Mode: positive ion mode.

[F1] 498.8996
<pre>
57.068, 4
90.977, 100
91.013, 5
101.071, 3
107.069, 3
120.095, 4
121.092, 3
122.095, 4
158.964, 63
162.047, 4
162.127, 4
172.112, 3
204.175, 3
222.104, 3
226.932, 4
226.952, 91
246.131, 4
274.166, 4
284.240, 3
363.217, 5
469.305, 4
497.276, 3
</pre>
Reads as salt cluster ion (C7H3O10F6Na6+). Confidence 0.96. tR 1505 s.

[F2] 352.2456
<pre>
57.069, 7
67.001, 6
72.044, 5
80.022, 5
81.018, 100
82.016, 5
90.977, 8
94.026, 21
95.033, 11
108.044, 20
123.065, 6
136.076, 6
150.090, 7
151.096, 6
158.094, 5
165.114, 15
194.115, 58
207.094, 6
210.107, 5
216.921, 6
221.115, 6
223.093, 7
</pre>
Likely formula C18H35NO4 ([M+Na]+, ion C18H35NNaO4+). Confidence 0.73. tR 1447 s.
Ranked candidates for C18H35NO4 [M+Na]+: 19% CCCCCCCCC1OOC(CCCCCCCC(N)=O)O1 (in silico) | 81% something else
Peak formulas, by exact mass: 57.069: C4H9+ | 72.044: C3H6NO+ | 81.018: CH5O4+ | 94.026: C3H5NNaO+ | 95.033: C2H7O4+ | 108.044: C6H6NO+ | 123.065: C4H11O4+ | 136.076: C8H10NO+ | 150.090: C7H13NNaO+ | 165.114: C10H15NO+• | 194.115: C9H17NNaO2+ | 221.115: C11H18NaO3+ | 223.093: C10H16NaO4+

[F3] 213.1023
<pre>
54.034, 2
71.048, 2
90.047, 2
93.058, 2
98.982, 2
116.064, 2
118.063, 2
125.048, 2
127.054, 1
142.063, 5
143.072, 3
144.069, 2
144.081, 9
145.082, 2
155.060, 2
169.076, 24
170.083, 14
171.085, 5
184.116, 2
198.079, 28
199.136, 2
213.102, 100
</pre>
Likely formula C13H12N2O ([M+H]+, ion C13H13N2O+). A better scan would help confirm this. Confidence 0.88. tR 1515 s.
Ranked candidates for C13H12N2O [M+H]+: 39% Harmine, COc1ccc2c(c1)[nH]c1c(C)nccc12 | 12% 6-Methoxyharman, COc1ccc2[nH]c3c(C)nccc3c2c1 | 4% 7-methoxy-1-methyl-2H-pyrido[3,4-b]indole, COc1ccc2c3cc[nH]c(C)c-3nc2c1 | 45% something else
Peak formulas, by exact mass: 54.034: C3H4N+ | 127.054: C10H7+ | 143.072: C10H9N+• | 144.081: C10H10N+ | 155.060: C10H7N2+ | 169.076: C11H9N2+ | 198.079: C12H10N2O+• | 213.102: C13H13N2O+ (precursor)

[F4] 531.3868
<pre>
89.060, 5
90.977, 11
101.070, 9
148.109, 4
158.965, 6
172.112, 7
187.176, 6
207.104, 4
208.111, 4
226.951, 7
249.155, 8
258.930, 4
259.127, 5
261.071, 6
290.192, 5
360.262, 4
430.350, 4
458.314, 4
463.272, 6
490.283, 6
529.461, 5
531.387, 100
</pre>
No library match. Formula: undetermined. Low-mass fragments fit 172.112 C12H14N+, 148.109 C5H14N3O2+, 89.060 C4H9O2+. Often a marker: 89.060 (polyethylene glycol unit); isomers are possible. tR 1502 s.

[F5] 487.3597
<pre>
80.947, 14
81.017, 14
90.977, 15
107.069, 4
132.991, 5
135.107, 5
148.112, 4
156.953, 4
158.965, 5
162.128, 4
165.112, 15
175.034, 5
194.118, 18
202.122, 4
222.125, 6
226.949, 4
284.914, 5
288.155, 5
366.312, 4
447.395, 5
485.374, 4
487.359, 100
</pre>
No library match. Formula: undetermined. Low-mass fragments fit 165.112 C7H17O4+, 162.128 C11H16N+, 148.112 C10H14N+. tR 1473 s.

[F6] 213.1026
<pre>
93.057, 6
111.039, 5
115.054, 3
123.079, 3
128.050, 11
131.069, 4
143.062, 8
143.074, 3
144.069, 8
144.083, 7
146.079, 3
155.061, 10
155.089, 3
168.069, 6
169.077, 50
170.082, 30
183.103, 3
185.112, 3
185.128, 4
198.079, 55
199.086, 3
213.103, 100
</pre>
[M+H]+ of C13H12N2O; best candidate, uncertain: Harmine, COc1ccc2c(c1)[nH]c1c(C)nccc12. A better scan would help confirm this. Confidence 0.63. tR 1414 s.
Ranked candidates for C13H12N2O [M+H]+: 63% Harmine, COc1ccc2c(c1)[nH]c1c(C)nccc12 | 11% 4-Methoxy-1-methyl-9h-pyrido[3,4-b]indole, COc1cnc(C)c2[nH]c3ccccc3c12 | 7% 6-Methoxyharman, COc1ccc2[nH]c3c(C)nccc3c2c1 | 19% something else
Peak formulas, by exact mass: 93.057: C6H7N+• | 115.054: C9H7+ | 128.050: C9H6N+ | 144.069: C9H8N2+• | 155.061: C10H7N2+ | 168.069: C11H8N2+• | 198.079: C12H10N2O+• | 199.086: C12H11N2O+ | 213.103: C13H13N2O+ (precursor)

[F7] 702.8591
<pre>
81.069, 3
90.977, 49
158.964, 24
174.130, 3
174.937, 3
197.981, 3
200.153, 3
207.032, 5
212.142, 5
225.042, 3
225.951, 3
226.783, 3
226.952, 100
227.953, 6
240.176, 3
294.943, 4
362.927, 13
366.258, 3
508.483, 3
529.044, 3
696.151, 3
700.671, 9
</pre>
Reads as salt cluster ion (C7H14O21P2Na9+). A better scan would help confirm this. Confidence 0.80. tR 1431 s.

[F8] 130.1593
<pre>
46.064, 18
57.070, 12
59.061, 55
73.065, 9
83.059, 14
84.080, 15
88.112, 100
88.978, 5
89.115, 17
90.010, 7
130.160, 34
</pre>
The ion is C8H20N+. tR 1461 s.

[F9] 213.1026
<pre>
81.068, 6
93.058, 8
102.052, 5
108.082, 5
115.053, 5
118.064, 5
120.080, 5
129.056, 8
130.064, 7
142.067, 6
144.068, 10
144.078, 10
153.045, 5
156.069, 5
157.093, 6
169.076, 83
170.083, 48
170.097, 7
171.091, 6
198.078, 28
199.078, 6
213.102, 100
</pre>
Tentatively Harmine, COc1ccc2c(c1)[nH]c1c(C)nccc12 or a related isomer (C13H12N2O, [M+H]+). A better scan would help confirm this. Confidence 0.59. tR 1477 s.
Ranked candidates for C13H12N2O [M+H]+: 35% Harmine, COc1ccc2c(c1)[nH]c1c(C)nccc12 | 7% 6-Methoxyharman, COc1ccc2[nH]c3c(C)nccc3c2c1 | 58% something else
Peak formulas, by exact mass: 93.058: C6H7N+• | 115.053: C9H7+ | 130.064: C9H8N+ | 144.068: C9H8N2+• | 169.076: C11H9N2+ | 170.097: C12H12N+ | 198.078: C12H10N2O+• | 213.102: C13H13N2O+ (precursor)

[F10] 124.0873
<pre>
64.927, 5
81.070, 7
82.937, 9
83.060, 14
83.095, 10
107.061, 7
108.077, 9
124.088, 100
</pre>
Tentative composition C6H10N3+. A better scan would help confirm this. tR 1416 s.

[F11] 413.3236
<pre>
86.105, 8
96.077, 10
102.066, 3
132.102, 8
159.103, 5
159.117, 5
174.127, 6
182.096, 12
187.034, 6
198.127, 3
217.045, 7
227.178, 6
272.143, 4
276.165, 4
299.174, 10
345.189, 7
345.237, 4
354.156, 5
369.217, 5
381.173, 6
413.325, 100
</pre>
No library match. Formula: undetermined. Low-mass fragments fit 159.117 C12H15+, 132.102 C6H14NO2+, 102.066 C3H8N3O+. tR 1519 s.

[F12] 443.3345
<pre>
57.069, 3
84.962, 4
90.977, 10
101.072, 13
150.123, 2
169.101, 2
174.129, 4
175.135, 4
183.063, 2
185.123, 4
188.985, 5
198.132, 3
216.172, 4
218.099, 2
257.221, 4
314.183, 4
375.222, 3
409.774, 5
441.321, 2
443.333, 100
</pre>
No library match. Formula: undetermined. Low-mass fragments fit 169.101 C13H13+, 101.072 C4H9N2O+. tR 1463 s.

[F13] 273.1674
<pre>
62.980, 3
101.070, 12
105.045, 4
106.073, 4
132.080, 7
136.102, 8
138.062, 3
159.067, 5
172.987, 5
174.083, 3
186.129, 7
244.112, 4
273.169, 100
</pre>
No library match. Formula: undetermined. Low-mass fragments fit 105.045 C6H5N2+. tR 1515 s.

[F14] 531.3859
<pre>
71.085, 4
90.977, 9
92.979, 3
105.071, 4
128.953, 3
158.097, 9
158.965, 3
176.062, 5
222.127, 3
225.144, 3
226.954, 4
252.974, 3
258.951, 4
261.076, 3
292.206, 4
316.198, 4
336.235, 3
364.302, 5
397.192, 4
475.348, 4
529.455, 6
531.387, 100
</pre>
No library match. Formula: undetermined. Low-mass fragments fit 158.097 C11H12N+, 71.085 C5H11+. tR 1430 s.

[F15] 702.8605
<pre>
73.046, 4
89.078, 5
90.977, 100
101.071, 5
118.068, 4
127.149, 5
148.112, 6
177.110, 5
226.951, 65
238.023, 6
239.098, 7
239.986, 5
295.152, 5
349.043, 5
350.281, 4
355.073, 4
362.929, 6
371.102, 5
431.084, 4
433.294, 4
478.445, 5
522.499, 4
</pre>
Reads as salt cluster ion (C7H14O21P2Na9+). A better scan would help confirm this. Confidence 0.78. tR 1521 s.

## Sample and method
Organism: Pseudomonas aeruginosa
Instrument: timsTOF Pro
Study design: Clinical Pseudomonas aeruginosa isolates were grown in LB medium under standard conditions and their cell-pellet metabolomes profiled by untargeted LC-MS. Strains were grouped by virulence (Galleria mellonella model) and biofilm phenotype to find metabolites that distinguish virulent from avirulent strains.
Sample metadata: method: reversed-phase C18 LC-MS, ESI positive, timsTOF Pro; extract: methanol; strain: isolate ESP046; time: grown to OD600 about 2; medium: LB medium; material: bacterial cell pellet
Data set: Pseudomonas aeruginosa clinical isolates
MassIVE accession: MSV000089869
